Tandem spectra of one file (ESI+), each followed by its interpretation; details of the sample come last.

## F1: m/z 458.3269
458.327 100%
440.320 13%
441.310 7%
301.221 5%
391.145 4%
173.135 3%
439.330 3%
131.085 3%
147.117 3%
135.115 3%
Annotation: Tentative composition C28H44NO4+. RT = 262 s

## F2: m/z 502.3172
466.295 100% <C29H40NO4+ loss of 2 H2O>
484.307 39%
467.299 33%
420.289 31% <C28H38NO2+ loss of CH6O4>
448.284 27% <C29H38NO3+ loss of 3 H2O>
499.242 25%
351.234 17%
119.084 15%
185.134 13%
133.102 11%
Annotation: Tentative composition C29H44NO6+. RT = 258 s

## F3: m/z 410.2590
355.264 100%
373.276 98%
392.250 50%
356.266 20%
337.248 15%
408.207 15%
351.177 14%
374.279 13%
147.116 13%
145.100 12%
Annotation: Small ions: 147.116 C11H15+. No formula scored well. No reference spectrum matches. RT = 237 s

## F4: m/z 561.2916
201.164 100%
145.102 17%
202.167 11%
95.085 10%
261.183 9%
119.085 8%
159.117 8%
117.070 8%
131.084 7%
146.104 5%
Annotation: Small ions: 119.085 C9H11+, 117.070 C9H9+, 95.085 C7H11+. No formula scored well. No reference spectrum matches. RT = 272 s

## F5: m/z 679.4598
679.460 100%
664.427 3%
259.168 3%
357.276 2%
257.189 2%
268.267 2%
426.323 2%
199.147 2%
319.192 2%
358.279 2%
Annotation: Tentative composition C33H68NaO12+. Another ion of the same compound would help confirm this. RT = 253 s

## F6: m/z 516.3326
480.309 100% <C30H42NO4+ loss of 2 H2O>
498.323 40%
199.150 27%
481.317 19% <C30H43NO4+•>
516.334 16% <C30H46NO6+ precursor>
436.323 16%
157.100 15% <C12H13+>
119.085 15% <C9H11+>
243.142 14%
434.310 14%
Annotation: Tentative composition C30H46NO6+. RT = 275 s

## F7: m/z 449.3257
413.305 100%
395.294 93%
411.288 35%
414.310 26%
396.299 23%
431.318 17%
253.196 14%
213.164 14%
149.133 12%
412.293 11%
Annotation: Ion formula C27H45O5+; adduct and structure open. RT = 245 s

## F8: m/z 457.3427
457.344 100% <C28H45N2O3+ precursor>
439.332 74% <C28H43N2O2+ loss of H2O>
440.334 22%
414.271 15%
413.268 13%
177.138 5% <C11H17N2+>
441.340 4%
415.279 4%
455.302 3%
431.284 3%
Annotation: Tentative composition C28H45N2O3+. RT = 241 s

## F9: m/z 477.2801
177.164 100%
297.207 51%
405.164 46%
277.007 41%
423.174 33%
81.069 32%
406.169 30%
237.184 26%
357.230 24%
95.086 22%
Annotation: Small ions: 95.086 C7H11+, 81.069 C6H9+. No formula scored well. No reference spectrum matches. RT = 277 s

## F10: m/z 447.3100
411.289 100% <C27H39O3+ loss of 2 H2O>
149.132 29% <C11H17+>
412.294 24%
393.280 16%
413.303 15%
429.298 13% <C27H41O4+ loss of H2O>
143.106 12% <C8H15O2+>
341.248 12% <C23H33O2+>
159.116 11% <C12H15+>
93.069 10% <C7H9+>
Annotation: Tentative composition C27H43O5+. RT = 247 s

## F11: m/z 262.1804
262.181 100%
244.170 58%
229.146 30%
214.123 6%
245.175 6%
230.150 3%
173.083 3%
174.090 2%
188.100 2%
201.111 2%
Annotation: Tentative composition C16H24NO2+. This scan alone may not settle the call. RT = 271 s

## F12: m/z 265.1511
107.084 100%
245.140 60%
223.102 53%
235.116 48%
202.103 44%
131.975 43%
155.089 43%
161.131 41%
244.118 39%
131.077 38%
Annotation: No formula scored well. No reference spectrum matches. RT = 241 s

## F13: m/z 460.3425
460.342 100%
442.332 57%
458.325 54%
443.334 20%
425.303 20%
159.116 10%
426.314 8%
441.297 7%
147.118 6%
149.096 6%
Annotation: Ion formula C28H46NO4+; adduct and structure open. RT = 268 s

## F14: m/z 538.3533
502.333 100%
120.081 75% <C8H10N+>
166.087 71% <C9H12NO2+>
520.341 67% <C33H46NO4+ loss of H2O>
337.255 32%
521.339 21%
503.337 21%
355.260 19%
319.245 18%
504.329 15%
Annotation: Likely formula C33H47NO5 ([M+H]+, ion C33H48NO5+). RT = 275 s

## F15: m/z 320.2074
123.116 100% <C9H15+>
81.069 41% <C6H9+>
243.160 34%
183.138 19% <C11H19O2+>
179.144 17%
163.148 16% <C12H19+>
261.148 15%
124.120 9%
164.153 7%
298.164 6%
Annotation: Likely formula C15H26O6 ([M+NH4]+, ion C15H30NO6+). This scan alone may not settle the call. RT = 234 s

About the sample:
Source: Homo sapiens
Instrument: maXis
Study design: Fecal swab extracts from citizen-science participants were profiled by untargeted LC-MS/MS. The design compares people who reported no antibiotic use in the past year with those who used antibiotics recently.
This injection: method: RP C18 LC-MS/MS positive, maXis qTOF; extract: 90% ethanol; material: feces (swab extract)
Title: AMG 500 antibiotics 09222016
Keywords: Fecal, American Gut, antibiotic
